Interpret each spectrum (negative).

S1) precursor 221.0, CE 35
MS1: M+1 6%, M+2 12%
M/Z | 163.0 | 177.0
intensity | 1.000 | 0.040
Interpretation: Best ion formula, uncertain: C8H5Cl2O3-. The selected precursor is its M+2 isotope peak. tR 1728 s.

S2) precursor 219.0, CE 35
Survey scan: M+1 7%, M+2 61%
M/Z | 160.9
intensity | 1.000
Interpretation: Ion formula C8H5Cl2O3-; adduct and structure open. This scan alone may not settle the call. tR 1730 s.

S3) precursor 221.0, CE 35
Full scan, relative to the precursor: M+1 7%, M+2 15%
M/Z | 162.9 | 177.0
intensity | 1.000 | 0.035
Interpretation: Ion formula C8H5Cl2O3-; adduct and structure open. The selected precursor is its M+2 isotope peak. tR 1730 s.

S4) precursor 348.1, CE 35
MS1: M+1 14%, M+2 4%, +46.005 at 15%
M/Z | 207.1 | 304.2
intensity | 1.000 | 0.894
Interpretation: Best ion formula, uncertain: C16H18N3O4S-. This scan alone may not settle the call. tR 1731 s.

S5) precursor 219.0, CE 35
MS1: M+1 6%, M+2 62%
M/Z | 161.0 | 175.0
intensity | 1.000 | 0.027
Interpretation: [M-H]- of C8H6Cl2O3; a weak lead is 2,4-Dichlorophenoxyacetic acid, O=C(O)COc1ccc(Cl)cc1Cl or something close to it. Class: Benzene and substituted derivatives. tR 1732 s.
Structure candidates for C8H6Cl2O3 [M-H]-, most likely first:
  32% 2,4-Dichlorophenoxyacetic acid, O=C(O)COc1ccc(Cl)cc1Cl
  68% none of these

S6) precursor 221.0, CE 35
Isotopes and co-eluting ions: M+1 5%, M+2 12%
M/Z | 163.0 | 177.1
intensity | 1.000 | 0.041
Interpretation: Best ion formula, uncertain: C8H5Cl2O3-. The selected precursor is its M+2 isotope peak. tR 1732 s.

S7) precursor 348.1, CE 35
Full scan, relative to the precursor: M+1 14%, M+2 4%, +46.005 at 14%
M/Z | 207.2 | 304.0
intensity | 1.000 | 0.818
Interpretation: Best ion formula, uncertain: C16H18N3O4S-. This scan alone may not settle the call. tR 1733 s.

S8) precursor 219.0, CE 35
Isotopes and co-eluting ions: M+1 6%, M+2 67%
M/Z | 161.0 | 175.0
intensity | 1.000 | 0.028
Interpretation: [M-H]- of C8H6Cl2O3; best candidate, uncertain: 2,4-Dichlorophenoxyacetic acid, O=C(O)COc1ccc(Cl)cc1Cl. tR 1733 s.

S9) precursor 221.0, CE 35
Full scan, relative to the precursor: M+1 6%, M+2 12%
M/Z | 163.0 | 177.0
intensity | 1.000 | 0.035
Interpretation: Ion formula C8H5Cl2O3-; adduct and structure open. The selected precursor is its M+2 isotope peak. tR 1734 s.

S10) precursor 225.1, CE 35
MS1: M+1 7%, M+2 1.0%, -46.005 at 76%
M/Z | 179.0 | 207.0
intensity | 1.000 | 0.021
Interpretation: Best ion formula, uncertain: C7H13O8-. tR 1734 s.

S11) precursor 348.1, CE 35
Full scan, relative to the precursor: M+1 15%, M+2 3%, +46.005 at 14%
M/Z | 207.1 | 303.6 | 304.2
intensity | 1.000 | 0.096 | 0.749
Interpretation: Best ion formula, uncertain: C16H18N3O4S-. This scan alone may not settle the call. tR 1735 s.

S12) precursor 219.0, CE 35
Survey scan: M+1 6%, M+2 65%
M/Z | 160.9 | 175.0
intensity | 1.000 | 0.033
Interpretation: Best ion formula, uncertain: C8H5Cl2O3-. This scan alone may not settle the call. tR 1735 s.

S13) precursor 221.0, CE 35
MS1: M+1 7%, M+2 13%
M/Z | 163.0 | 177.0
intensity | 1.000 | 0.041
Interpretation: Ion formula C8H5Cl2O3-; adduct and structure open. The selected precursor is its M+2 isotope peak. tR 1736 s.

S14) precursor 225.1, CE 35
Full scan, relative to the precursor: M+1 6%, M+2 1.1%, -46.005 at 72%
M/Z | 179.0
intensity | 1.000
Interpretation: Best ion formula, uncertain: C7H13O8-. tR 1736 s.

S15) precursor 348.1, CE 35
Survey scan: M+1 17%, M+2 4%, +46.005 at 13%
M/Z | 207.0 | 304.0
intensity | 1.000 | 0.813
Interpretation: [M-H]- of C16H19N3O4S; a weak lead is Ampicillin, CC1(C)SC2C(NC(=O)C(N)c3ccccc3)C(=O)N2C1C(=O)O or something close to it. This scan alone may not settle the call. tR 1736 s.
Structure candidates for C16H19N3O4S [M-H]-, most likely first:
  68% Ampicillin, CC1(C)SC2C(NC(=O)C(N)c3ccccc3)C(=O)N2C1C(=O)O
  3% Penicillin T, CC1(C)SC2C(NC(=O)Cc3ccc(N)cc3)C(=O)N2C1C(=O)O
  29% none of these

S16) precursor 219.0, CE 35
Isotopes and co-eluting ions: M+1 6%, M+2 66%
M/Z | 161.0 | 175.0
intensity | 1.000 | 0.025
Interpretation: Best ion formula, uncertain: C8H5Cl2O3-. tR 1737 s.

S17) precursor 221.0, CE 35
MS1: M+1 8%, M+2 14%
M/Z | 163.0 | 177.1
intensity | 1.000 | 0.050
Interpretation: Ion formula C8H5Cl2O3-; adduct and structure open. The selected precursor is its M+2 isotope peak. tR 1737 s.

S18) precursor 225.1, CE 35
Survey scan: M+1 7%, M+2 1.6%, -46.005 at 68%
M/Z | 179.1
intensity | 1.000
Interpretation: Best ion formula, uncertain: C7H13O8-. This scan alone may not settle the call. tR 1738 s.

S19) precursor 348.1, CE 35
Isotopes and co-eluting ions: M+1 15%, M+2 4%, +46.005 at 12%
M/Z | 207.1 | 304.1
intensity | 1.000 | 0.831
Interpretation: Best ion formula, uncertain: C16H18N3O4S-. This scan alone may not settle the call. tR 1738 s.

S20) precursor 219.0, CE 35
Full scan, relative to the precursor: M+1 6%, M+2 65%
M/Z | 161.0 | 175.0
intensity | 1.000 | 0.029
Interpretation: Best ion formula, uncertain: C8H5Cl2O3-. tR 1739 s.

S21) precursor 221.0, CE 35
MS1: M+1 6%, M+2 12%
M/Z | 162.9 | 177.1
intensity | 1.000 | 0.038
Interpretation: Best ion formula, uncertain: C8H5Cl2O3-. The selected precursor is its M+2 isotope peak. tR 1739 s.

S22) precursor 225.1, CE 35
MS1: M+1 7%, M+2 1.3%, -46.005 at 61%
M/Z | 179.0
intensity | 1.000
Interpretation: Best ion formula, uncertain: C7H13O8-. This scan alone may not settle the call. tR 1740 s.

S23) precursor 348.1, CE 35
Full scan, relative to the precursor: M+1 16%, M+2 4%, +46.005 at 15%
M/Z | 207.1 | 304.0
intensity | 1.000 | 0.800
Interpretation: Best ion formula, uncertain: C16H18N3O4S-. This scan alone may not settle the call. tR 1740 s.

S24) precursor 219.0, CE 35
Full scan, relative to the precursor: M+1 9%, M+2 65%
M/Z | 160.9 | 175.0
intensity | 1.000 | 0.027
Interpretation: Best ion formula, uncertain: C8H5Cl2O3-. This scan alone may not settle the call. tR 1741 s.

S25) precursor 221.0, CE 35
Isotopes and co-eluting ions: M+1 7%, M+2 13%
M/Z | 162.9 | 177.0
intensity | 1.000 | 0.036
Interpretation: [M-H]- of C8H6Cl2O3; best candidate, uncertain: 2,4-Dichlorophenoxyacetic acid, O=C(O)COc1ccc(Cl)cc1Cl. Class: Benzene and substituted derivatives. The selected precursor is its M+2 isotope peak. tR 1741 s.

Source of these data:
Listed for the study as a whole: Jatropha curcas, blank sample
MS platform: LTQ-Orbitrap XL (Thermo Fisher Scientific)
Sample: isolate: KDRI2022_SE15_JC0004; tissue: fruit; dev stage: stage 4; organism: Jatropha curcas
Study: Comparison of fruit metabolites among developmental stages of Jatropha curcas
